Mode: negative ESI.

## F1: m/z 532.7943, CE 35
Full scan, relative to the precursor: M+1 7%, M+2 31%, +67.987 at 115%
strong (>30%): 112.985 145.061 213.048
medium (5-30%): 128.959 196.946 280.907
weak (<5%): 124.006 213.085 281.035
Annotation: Reads as inorganic or metal-containing ion. Retention 0.6 min.

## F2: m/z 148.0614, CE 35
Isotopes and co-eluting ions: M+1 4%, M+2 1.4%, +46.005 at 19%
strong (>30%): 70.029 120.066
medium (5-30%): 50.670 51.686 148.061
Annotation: Best ion formula, uncertain: C5H10NO4-. Retention 0.2 min.
Ranked candidates for C5H11NO4 [M-H]-: 19% N-[1,3-dihydroxy-2-(hydroxymethyl)propan-2-yl]formamide, O=CNC(CO)(CO)CO | 4% N-(2,3,4-trihydroxybutyl)formamide, O=CNCC(O)C(O)CO | 77% something else
Fragment ions: 70.029: C3H4NO- (C2H6O3 lost) | 120.066: C4H10NO3- (CO lost) | 148.061: precursor

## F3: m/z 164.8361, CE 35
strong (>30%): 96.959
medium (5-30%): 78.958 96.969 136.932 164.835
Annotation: Reads as inorganic or metal-containing ion. The spectrum may be mixed. Retention 0.4 min.

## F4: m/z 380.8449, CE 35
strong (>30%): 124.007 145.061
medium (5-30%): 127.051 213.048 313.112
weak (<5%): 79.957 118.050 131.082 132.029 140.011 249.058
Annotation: Unknown. The spectrum may be mixed. Retention 0.7 min.

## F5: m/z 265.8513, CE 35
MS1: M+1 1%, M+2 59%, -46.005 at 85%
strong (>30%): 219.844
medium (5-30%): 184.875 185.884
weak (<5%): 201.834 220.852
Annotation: Reads as inorganic or metal-containing ion. Retention 0.4 min.

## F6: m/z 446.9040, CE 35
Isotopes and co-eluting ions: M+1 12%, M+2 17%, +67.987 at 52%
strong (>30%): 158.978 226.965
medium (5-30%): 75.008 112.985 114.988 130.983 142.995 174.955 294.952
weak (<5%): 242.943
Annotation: Reads as inorganic or metal-containing ion. Retention 0.6 min.

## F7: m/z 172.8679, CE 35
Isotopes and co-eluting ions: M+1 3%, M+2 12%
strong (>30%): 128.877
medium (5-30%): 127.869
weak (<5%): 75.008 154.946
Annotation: Reads as inorganic or metal-containing ion. This scan alone may not settle the call. Retention 0.1 min.

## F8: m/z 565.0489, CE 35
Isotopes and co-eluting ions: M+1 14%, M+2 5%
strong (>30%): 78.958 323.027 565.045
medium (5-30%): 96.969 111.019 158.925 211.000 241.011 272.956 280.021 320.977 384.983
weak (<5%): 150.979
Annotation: Likely formula C15H24N2O17P2 ([M-H]-, ion C15H23N2O17P2-). Class: Pyrimidine nucleotides. Retention 0.1 min.
Ranked candidates for C15H24N2O17P2 [M-H]-: 30% Uridine diphosphate glucose, O=c1nc(O)ccn1C1OC(COP(=O)(O)OP(=O)(O)OC2OC(CO)C(O)C(O)C2O)C(O)C1O | 70% something else
Fragment ions: 78.958: O3P- | 96.969: H2O4P- | 111.019: C4H3N2O2- | 150.979: C3H4O5P- | 211.000: C5H8O7P- | 241.011: C6H10O8P- | 280.021: C8H11NO8P- | 320.977: C6H11O11P2- | 384.983: C9H11N2O11P2- | 565.045: precursor

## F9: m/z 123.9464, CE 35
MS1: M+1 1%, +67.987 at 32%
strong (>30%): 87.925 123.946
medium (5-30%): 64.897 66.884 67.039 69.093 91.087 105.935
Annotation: Reads as inorganic or metal-containing ion. Retention 0.2 min.

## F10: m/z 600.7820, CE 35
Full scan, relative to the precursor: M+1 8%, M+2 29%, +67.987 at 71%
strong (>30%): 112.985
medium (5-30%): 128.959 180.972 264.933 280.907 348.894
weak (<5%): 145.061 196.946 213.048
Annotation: Reads as inorganic or metal-containing ion. Retention 0.6 min.

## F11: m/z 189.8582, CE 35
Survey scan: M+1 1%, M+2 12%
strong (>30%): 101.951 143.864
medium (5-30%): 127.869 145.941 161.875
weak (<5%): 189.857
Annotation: Reads as inorganic or metal-containing ion. Retention 0.1 min.

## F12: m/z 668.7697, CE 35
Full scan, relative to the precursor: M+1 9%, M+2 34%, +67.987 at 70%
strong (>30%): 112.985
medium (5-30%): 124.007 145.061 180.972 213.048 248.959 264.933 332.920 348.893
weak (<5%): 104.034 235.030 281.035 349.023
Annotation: Reads as inorganic or metal-containing ion. Retention 0.6 min.

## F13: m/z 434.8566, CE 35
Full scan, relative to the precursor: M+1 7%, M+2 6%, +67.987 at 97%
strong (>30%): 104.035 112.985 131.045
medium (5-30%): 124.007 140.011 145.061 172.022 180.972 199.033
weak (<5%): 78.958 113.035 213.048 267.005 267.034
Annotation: No confident match or formula. Retention 0.6 min.

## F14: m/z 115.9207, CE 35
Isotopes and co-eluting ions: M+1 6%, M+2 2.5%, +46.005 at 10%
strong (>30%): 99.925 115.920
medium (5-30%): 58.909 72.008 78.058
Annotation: Reads as inorganic or metal-containing ion. Retention 0.4 min.

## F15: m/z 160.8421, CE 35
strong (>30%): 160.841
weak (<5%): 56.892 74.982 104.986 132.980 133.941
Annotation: Reads as inorganic or metal-containing ion. This scan alone may not settle the call. Retention 0.1 min.

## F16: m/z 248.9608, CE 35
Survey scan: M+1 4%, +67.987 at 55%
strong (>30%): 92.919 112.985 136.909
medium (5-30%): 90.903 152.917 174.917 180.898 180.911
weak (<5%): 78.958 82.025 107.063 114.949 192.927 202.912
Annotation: Reads as inorganic or metal-containing ion. This scan alone may not settle the call. Retention 0.3 min.

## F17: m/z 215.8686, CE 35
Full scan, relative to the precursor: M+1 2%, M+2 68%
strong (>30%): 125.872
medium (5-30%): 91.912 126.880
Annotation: Reads as inorganic or metal-containing ion. Retention 0.1 min.

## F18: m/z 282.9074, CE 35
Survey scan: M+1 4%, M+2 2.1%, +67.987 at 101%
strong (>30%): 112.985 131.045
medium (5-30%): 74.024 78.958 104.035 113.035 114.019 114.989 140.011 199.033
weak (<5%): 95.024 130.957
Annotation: No annotation. Retention 0.6 min.

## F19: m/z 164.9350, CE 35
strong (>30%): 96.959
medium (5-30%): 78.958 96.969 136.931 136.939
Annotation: Reads as inorganic or metal-containing ion. The spectrum may be mixed. Retention 0.5 min.

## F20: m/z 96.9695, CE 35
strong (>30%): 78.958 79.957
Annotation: Ion formula H2O4P-; adduct and structure open. Possibly formed in the source. The spectrum may be mixed. Retention 0.1 min.
Fragment ions: 78.958: O3P- (H2O lost)

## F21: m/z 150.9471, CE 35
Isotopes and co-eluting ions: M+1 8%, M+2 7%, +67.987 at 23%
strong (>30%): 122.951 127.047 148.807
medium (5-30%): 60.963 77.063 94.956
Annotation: Reads as inorganic or metal-containing ion. Retention 0.5 min.

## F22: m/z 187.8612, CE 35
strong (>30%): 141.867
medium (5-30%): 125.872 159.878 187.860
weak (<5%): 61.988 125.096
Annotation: Reads as inorganic or metal-containing ion. Retention 0.0 min.

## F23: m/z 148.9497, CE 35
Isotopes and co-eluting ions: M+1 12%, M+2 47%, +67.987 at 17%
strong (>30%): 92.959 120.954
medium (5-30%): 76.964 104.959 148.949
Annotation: Reads as inorganic or metal-containing ion. Retention 0.5 min.

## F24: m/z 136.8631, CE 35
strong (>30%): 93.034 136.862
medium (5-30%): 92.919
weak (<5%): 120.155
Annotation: Reads as inorganic or metal-containing ion. This scan alone may not settle the call. The spectrum may be mixed. Retention 0.1 min.

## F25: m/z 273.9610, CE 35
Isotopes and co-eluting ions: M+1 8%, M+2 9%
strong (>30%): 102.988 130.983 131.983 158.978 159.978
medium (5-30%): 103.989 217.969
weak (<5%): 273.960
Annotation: Reads as inorganic or metal-containing ion. Retention 0.5 min.

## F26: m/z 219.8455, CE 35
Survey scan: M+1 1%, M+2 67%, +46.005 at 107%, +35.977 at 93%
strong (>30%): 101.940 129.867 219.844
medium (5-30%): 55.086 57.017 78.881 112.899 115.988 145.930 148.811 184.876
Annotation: Reads as inorganic or metal-containing ion. Retention 0.5 min.

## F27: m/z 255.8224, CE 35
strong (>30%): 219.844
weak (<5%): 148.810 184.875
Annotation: Reads as inorganic or metal-containing ion. Retention 0.4 min.

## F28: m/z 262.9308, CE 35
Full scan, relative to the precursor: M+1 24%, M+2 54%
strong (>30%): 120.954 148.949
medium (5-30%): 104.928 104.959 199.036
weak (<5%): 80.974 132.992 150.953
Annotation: Reads as inorganic or metal-containing ion. Retention 0.5 min.

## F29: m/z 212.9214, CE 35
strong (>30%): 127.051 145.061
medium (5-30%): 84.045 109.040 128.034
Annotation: Not annotated. The spectrum may be mixed. Retention 0.7 min.

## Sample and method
Sample origin: Homo sapiens
MS platform: Thermo Fusion Tribrid Orbitrap
Study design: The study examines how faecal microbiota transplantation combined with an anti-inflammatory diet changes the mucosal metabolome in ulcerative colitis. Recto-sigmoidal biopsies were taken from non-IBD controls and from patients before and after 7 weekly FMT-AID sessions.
Material: colon biopsy
Treatment: none (non-IBD control)
Clinical group: non-IBD control
Sample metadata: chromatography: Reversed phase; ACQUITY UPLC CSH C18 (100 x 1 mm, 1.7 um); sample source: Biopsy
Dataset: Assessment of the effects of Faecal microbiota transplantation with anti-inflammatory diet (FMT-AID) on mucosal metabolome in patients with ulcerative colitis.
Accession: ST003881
